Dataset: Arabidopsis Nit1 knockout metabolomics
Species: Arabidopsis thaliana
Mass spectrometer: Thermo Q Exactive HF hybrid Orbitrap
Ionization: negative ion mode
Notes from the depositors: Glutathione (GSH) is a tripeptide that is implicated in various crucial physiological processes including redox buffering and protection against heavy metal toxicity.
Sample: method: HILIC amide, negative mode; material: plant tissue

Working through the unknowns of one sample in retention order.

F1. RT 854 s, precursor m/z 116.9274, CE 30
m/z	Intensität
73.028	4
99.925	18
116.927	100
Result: Likely inorganic or metal-containing ion. This scan alone may not settle the call. Confidence 0.78.

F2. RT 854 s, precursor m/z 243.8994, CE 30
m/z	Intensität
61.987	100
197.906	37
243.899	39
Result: Likely inorganic or metal-containing ion. This scan alone may not settle the call. Confidence 0.78.

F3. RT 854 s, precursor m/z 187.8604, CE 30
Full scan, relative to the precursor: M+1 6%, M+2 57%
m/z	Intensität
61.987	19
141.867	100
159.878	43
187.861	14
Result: Likely inorganic or metal-containing ion. Confidence 0.80.

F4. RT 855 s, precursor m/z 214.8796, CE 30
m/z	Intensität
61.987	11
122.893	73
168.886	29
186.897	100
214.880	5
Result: Likely inorganic or metal-containing ion. Confidence 0.80.

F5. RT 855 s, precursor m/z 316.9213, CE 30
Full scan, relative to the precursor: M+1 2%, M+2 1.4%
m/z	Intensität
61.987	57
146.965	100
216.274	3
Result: Likely salt cluster ion: N4O12Na3-. Confidence 0.91.

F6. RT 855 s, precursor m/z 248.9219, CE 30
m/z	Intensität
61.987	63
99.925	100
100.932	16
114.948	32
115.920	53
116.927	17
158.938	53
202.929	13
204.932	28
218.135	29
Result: Likely inorganic or metal-containing ion. Confidence 0.80.

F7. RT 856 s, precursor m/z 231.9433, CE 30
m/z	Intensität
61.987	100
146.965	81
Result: Likely inorganic or metal-containing ion. Confidence 0.80.

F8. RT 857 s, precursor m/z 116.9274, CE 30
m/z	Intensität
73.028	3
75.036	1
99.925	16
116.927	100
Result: Likely inorganic or metal-containing ion. This scan alone may not settle the call. Confidence 0.78.

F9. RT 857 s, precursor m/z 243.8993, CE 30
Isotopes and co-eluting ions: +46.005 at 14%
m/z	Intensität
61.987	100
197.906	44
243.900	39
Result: Likely inorganic or metal-containing ion. This scan alone may not settle the call. Confidence 0.78.

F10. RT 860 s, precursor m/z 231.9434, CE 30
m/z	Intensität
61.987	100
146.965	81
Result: Likely inorganic or metal-containing ion. Confidence 0.80.

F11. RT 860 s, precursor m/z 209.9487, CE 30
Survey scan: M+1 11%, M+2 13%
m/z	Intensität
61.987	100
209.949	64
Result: Likely inorganic or metal-containing ion. Confidence 0.65.

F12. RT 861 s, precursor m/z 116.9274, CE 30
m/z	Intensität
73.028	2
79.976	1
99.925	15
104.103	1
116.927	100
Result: Likely inorganic or metal-containing ion. Confidence 0.65.

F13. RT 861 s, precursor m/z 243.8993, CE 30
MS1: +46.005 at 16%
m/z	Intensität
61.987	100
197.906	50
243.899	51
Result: Likely inorganic or metal-containing ion. This scan alone may not settle the call. Confidence 0.78.

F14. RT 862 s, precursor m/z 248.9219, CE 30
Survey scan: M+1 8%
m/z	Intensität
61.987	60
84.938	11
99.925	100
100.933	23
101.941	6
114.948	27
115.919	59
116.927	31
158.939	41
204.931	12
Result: Likely inorganic or metal-containing ion. Confidence 0.80.

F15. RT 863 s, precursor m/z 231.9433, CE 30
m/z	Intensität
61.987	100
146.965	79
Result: Likely inorganic or metal-containing ion. Confidence 0.80.

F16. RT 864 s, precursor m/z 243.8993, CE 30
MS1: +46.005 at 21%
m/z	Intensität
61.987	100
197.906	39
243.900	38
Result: Likely inorganic or metal-containing ion. This scan alone may not settle the call. Confidence 0.78.

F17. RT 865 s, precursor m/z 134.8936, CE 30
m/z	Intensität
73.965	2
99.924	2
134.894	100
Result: Likely inorganic or metal-containing ion. This scan alone may not settle the call. Confidence 0.78.

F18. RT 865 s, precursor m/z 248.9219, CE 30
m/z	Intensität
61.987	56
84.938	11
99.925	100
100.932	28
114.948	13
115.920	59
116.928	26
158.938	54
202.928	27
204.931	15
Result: Likely inorganic or metal-containing ion. Confidence 0.80.

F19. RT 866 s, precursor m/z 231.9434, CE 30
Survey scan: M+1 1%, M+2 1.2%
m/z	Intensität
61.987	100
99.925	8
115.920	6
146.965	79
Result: Likely inorganic or metal-containing ion. Confidence 0.80.

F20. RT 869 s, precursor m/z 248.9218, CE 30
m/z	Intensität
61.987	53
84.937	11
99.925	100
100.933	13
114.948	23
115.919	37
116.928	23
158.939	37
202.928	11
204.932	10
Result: Likely inorganic or metal-containing ion. Confidence 0.80.

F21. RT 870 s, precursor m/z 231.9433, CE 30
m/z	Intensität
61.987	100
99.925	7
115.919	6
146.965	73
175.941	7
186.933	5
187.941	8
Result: Likely inorganic or metal-containing ion. Confidence 0.80.

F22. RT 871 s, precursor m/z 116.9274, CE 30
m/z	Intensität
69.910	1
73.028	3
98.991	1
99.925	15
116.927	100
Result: Likely inorganic or metal-containing ion. Confidence 0.65.

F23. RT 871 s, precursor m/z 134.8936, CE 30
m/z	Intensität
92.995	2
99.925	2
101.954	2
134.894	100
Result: Likely inorganic or metal-containing ion. This scan alone may not settle the call. Confidence 0.76.

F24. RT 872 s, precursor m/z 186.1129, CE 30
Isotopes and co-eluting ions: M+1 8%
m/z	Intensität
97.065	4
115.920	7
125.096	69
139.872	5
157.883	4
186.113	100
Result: [M-H]- of C9H17NO3; best candidate, uncertain: 9-amino-9-oxononanoic acid, NC(=O)CCCCCCCC(=O)O. Class: Fatty Acyls. Confidence 0.50.
Ranked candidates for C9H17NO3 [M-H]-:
0.50 9-amino-9-oxononanoic acid, NC(=O)CCCCCCCC(=O)O
0.04 8-amino-2-methyl-8-oxooctanoic acid, CC(CCCCCC(N)=O)C(=O)O
0.46 something else
Peaks:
97.065 C6H9O- (C3H7NO2 lost)
125.096 C8H13O- (CH3NO2 lost)
186.113 C9H16NO3- (precursor)

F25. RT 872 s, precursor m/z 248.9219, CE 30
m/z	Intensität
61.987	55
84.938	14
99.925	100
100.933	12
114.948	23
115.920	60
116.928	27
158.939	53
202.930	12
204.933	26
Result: Likely inorganic or metal-containing ion. Confidence 0.80.

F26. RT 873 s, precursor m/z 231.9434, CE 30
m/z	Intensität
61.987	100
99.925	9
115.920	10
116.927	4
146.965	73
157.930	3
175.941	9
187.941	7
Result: Likely inorganic or metal-containing ion. Confidence 0.80.

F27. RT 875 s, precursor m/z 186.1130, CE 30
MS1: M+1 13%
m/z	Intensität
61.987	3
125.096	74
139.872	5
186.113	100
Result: Ion formula probably C9H16NO3-. Confidence 0.76.
Ranked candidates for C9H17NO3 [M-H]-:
0.12 9-amino-9-oxononanoic acid, NC(=O)CCCCCCCC(=O)O
0.88 something else
Peaks:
125.096 C8H13O- (CH3NO2 lost)
186.113 C9H16NO3- (precursor)

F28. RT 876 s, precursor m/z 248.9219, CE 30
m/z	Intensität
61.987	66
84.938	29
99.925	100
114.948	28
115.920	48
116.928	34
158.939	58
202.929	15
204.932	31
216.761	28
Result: Likely inorganic or metal-containing ion. Confidence 0.80.

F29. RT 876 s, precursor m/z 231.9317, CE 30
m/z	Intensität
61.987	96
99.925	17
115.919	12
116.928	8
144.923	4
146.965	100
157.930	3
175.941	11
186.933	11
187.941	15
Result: Likely inorganic or metal-containing ion. Confidence 0.80. The spectrum may be mixed.

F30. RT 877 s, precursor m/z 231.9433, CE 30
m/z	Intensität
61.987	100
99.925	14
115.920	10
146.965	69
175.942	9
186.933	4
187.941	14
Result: Likely inorganic or metal-containing ion. Confidence 0.80.
